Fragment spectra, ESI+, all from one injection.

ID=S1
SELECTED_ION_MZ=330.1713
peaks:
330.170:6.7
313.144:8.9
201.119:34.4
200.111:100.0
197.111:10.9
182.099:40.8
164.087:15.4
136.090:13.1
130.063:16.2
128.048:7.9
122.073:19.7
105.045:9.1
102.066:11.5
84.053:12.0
Best ion formula, uncertain: C19H24NO4+. Some main peaks are unassigned, so the spectrum may be mixed. tR 158 s.

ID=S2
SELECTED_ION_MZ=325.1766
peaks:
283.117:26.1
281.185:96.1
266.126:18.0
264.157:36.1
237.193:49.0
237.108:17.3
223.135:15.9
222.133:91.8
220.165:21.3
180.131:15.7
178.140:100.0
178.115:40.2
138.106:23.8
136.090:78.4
Losses from the precursor: CO2 to 281.185. tR 159 s.

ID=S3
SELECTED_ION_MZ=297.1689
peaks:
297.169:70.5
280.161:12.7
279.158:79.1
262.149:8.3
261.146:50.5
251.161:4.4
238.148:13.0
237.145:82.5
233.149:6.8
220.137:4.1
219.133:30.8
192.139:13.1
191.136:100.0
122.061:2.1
Losses from the precursor: H2O to 279.158, 2 H2O to 261.146. tR 162 s.

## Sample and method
Source given for the study: Several mushrooms species
Mass spectrometer: impact HD
Material: mushroom fruiting body tissue
Extract: methanol
Setting: wild collected, mushroom festival, rural
Title: Mount Pisgah Mushrooms 2019 Samples
MassIVE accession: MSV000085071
